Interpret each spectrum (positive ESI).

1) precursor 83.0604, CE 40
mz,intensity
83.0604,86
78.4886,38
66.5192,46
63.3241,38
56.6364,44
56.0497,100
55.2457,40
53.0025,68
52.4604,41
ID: Likely formula C4H6N2 ([M+H]+, ion C4H7N2+). Much of the strong signal is not assigned to this ion. Retention 7.6 min.

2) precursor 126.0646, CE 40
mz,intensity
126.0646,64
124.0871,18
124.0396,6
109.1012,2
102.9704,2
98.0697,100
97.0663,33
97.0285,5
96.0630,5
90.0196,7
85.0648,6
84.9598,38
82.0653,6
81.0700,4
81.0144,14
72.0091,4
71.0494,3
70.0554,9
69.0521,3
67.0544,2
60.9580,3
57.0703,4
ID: Neutral losses: CO to 98.0697. Small ions: 82.0653 C5H8N+. No formula scored well. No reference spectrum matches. The spectrum may be mixed. Retention 7.6 min.

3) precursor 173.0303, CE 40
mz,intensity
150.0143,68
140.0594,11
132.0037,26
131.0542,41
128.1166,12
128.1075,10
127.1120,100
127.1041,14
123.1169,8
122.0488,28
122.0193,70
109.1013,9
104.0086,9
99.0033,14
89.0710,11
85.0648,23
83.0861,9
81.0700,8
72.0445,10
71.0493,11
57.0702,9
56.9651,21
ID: No formula scored well. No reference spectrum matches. The spectrum may be mixed. Retention 7.6 min.

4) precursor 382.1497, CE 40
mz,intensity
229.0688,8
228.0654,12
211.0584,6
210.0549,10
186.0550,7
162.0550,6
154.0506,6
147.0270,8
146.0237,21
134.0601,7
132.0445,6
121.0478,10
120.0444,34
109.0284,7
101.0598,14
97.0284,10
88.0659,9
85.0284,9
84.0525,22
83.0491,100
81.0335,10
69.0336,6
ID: Small ions: 109.0284 C6H5O2+, 101.0598 C5H9O2+, 97.0284 C5H5O2+, 85.0284 C4H5O2+, 83.0491 C5H7O+, 81.0335 C5H5O+, 69.0336 C4H5O+. No formula scored well. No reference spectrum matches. Retention 7.6 min.

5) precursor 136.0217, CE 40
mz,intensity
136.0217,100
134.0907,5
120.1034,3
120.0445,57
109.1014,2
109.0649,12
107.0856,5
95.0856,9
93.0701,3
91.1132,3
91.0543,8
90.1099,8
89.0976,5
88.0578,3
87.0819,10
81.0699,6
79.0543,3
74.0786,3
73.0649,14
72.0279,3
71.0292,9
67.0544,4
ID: No formula scored well. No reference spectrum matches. Retention 7.6 min.

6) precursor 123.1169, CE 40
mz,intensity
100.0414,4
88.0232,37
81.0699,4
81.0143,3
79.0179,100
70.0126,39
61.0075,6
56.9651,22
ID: Best ion formula, uncertain: C9H15+. Much of the strong signal is not assigned to this ion. The spectrum may be mixed. Retention 7.6 min.

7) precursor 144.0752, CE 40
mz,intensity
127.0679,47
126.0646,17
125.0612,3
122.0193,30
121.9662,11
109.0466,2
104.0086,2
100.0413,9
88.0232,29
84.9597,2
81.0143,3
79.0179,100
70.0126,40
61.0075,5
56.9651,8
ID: Neutral losses: H2O to 126.0646. No formula scored well. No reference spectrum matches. Retention 7.6 min.

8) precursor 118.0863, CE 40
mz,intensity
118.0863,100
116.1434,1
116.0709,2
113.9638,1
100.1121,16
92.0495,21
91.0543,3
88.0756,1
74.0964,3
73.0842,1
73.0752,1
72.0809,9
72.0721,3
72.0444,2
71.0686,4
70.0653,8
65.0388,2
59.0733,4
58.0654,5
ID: Composition C5H12NO2+; not identified further. Retention 7.6 min.

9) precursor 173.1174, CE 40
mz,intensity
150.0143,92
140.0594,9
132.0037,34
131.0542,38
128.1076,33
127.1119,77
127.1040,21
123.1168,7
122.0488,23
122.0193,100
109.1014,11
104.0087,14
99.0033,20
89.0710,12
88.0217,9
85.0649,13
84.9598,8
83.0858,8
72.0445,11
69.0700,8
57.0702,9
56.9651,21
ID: Best ion formula, uncertain: C9H17O3+. Much of the strong signal is not assigned to this ion. The spectrum may be mixed. Retention 7.6 min.

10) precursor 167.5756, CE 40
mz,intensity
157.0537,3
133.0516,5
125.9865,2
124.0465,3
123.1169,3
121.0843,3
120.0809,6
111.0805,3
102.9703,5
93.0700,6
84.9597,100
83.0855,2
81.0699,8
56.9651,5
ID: No formula scored well. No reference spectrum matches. The spectrum may be mixed. Retention 7.6 min.

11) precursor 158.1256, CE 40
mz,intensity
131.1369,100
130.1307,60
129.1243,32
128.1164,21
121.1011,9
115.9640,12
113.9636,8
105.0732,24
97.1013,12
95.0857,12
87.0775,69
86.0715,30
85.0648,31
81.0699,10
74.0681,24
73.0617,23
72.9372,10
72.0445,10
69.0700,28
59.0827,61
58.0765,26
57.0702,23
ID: Best ion formula, uncertain: C9H17O2+. What was isolated is the M+1 isotope of that ion. Retention 7.6 min.

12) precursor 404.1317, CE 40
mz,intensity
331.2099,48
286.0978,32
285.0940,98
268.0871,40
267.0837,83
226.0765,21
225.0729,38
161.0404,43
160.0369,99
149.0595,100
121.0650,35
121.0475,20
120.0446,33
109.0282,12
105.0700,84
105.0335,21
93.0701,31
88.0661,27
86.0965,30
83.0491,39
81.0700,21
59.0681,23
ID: Small ions: 121.0650 C8H9O+, 109.0282 C6H5O2+, 105.0700 C8H9+, 93.0701 C7H9+, 86.0965 C5H12N+, 83.0491 C5H7O+, 81.0700 C6H9+. Possible markers: 86.0965 (leucine or isoleucine immonium). No formula scored well. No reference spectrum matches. Retention 7.7 min.

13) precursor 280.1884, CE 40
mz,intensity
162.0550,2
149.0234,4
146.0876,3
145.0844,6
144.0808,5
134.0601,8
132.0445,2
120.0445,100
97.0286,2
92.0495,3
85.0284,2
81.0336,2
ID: Formula candidates: C14H27NNaO3+ (score 0.23, explains 77%). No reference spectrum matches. Retention 7.6 min.

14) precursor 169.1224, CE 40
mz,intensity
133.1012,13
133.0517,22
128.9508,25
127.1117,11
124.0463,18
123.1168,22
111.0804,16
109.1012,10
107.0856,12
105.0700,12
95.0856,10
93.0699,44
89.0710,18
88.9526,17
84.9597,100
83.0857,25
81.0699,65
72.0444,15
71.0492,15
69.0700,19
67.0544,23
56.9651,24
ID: Likely formula C10H16O2 ([M+H]+, ion C10H17O2+). Retention 7.6 min.
Peak assignments: 133.1012 C10H13+ (loss of 2 H2O); 127.1117 C8H15O+ (loss of C2H2O); 123.1168 C9H15+ (loss of CH2O2); 111.0804 C7H11O+ (loss of C3H6O); 109.1012 C8H13+ (loss of C2H4O2); 107.0856 C8H11+ (loss of C2H6O2); 105.0700 C8H9+ (loss of C2H8O2); 95.0856 C7H11+ (loss of C3H6O2); 93.0699 C7H9+ (loss of C3H8O2); 83.0857 C6H11+ (loss of C4H6O2); 81.0699 C6H9+ (loss of C4H8O2); 71.0492 C4H7O+ (loss of C6H10O); 69.0700 C5H9+ (loss of C5H8O2); 67.0544 C5H7+ (loss of C5H10O2)

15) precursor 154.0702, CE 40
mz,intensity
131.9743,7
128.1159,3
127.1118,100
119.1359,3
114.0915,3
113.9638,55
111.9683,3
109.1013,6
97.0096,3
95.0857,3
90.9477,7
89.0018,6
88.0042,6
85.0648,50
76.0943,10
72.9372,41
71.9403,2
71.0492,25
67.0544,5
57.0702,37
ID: Small ions: 85.0648 C5H9O+, 67.0544 C5H7+. No formula scored well. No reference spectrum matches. Retention 7.6 min.

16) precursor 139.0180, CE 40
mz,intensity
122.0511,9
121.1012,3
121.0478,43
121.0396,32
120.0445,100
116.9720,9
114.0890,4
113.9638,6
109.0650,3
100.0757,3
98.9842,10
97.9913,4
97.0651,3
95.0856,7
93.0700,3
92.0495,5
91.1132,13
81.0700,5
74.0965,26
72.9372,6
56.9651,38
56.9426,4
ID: No formula scored well. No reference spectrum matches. Retention 7.6 min.

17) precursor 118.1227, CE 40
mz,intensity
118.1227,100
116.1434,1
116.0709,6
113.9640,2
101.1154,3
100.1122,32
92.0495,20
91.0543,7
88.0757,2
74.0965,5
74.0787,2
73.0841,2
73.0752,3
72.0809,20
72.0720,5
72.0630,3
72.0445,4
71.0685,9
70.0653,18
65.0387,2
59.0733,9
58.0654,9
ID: Tentatively N,N-Diethylethanolamine, CCN(CC)CCO (C6H15NO, [M+H]+). Likely class: Organonitrogen compounds. The spectrum may be mixed. Retention 7.6 min.
Structure candidates for C6H15NO [M+H]+, most likely first: N,N-Diethylethanolamine, CCN(CC)CCO, p=61%; something else, p=39%
Peak assignments: 118.1227 precursor; 100.1122 C6H14N+ (loss of H2O); 88.0757 C4H10NO+ (loss of C2H6); 74.0965 C4H12N+ (loss of C2H4O); 72.0809 C4H10N+ (loss of C2H6O); 70.0653 C4H8N+ (loss of C2H8O); 58.0654 C3H8N+ (loss of C3H8O)

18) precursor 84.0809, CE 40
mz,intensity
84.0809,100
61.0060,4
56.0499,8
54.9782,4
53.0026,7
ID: Best ion formula, uncertain: C5H10N+. Possibly formed in the source. Retention 7.6 min.

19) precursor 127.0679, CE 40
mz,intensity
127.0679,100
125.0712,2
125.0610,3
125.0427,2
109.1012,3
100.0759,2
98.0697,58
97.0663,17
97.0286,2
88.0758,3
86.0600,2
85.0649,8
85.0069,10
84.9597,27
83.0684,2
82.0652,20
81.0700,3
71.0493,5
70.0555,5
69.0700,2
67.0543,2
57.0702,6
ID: No formula scored well. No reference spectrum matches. The spectrum may be mixed. Retention 7.6 min.

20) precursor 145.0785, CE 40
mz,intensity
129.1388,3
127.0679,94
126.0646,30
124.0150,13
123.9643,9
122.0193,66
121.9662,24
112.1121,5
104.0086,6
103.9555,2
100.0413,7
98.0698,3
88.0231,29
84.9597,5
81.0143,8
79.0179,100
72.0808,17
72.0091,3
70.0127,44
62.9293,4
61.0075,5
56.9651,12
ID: Neutral losses: H2O to 127.0679. Small ions: 72.0808 C4H10N+. No formula scored well. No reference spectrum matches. The spectrum may be mixed. Retention 7.6 min.

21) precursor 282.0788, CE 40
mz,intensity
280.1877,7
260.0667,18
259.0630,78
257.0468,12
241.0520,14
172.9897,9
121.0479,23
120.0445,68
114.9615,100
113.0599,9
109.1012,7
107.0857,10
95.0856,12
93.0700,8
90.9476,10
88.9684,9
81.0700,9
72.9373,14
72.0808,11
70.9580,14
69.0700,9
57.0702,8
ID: Small ions: 113.0599 C6H9O2+, 109.1012 C8H13+, 107.0857 C8H11+, 95.0856 C7H11+, 93.0700 C7H9+, 81.0700 C6H9+, 72.0808 C4H10N+, 69.0700 C5H9+, 57.0702 C4H9+. No formula scored well. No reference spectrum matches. Retention 7.6 min.

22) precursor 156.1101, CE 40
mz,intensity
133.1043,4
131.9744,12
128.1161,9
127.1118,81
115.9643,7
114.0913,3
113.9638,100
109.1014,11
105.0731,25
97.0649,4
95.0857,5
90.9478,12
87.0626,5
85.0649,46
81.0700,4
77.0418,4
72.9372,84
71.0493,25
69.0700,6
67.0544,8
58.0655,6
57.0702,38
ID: Composition C9H15O2+; not identified further. What was isolated is the M+1 isotope of that ion. The spectrum may be mixed. Retention 7.6 min.

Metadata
Organism or sample type: Caenorhabditis elegans
This injection: treatment: heat shock; method: positive mode; extract: Unfractionated
Project: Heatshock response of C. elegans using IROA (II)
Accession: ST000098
